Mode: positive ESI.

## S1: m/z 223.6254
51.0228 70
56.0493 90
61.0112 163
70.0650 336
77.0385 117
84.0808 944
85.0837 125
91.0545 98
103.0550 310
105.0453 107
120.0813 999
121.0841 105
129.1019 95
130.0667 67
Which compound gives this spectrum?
No confident match or formula. Retention 5.4 min.

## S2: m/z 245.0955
70.0644 230 C4H8N+ (C6H9NO3S lost)
84.0435 51
125.0713 135 C6H9N2O+ (C4H8O2S lost)
181.0979 999 C9H13N2O2+ (CH4OS lost)
182.1015 81
Identity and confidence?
[M+H]+ of C10H16N2O3S; a weak lead is Cyclo(L-Pro-OMet), C[S+]([O-])CCC1NC(=O)C2CCCN2C1=O or something close to it. Likely class: Carboxylic acids and derivatives. Retention 5.4 min.
Structure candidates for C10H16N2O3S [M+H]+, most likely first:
- Cyclo(L-Pro-OMet), C[S+]([O-])CCC1NC(=O)C2CCCN2C1=O (0.65)
- not listed (0.35)

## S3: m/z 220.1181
60.0439 933 C2H6NO+ (C7H12O4 lost)
70.0279 192 C3H4NO+ (C6H14O4 lost)
70.0650 275 C4H8N+ (C5H10O5 lost)
72.0435 183
73.0286 144 C3H5O2+ (C6H13NO3 lost)
85.0636 208
86.0966 544 C5H12N+ (C4H6O5 lost)
90.0557 999 C3H8NO2+ (C6H10O3 lost)
98.0238 253 C4H4NO2+ (C5H14O3 lost)
103.0752 204 C5H11O2+ (C4H7NO3 lost)
116.0344 290 C4H6NO3+ (C5H12O2 lost)
130.0653 148 C9H8N+ (H10O5 lost)
132.1033 382
202.1090 189
Annotation?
Likely pantothenic acid, CC(C)(CO)C(O)C(=O)NCCC(=O)O or a close isomer (C9H17NO5, [M+H]+). Retention 5.4 min.
Structure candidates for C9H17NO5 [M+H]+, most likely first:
- pantothenic acid, CC(C)(CO)C(O)C(=O)NCCC(=O)O (0.48)
- 3-[(2,4-dihydroxy-4-methylpentanoyl)amino]propanoic acid, CC(C)(O)CC(O)C(=O)NCCC(=O)O (0.06)
- CC(C)(CO)C(O)C(=O)OCCC(N)=O (0.06)
- not listed (0.40)

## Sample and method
Organism: Pseudomonas aeruginosa
Mass spectrometer: timsTOF Pro
Material: bacterial cell pellet
Method: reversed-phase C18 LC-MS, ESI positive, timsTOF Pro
Extract: methanol
Strain: isolate F1864
Time: grown to OD600 about 2
Medium: LB medium
Data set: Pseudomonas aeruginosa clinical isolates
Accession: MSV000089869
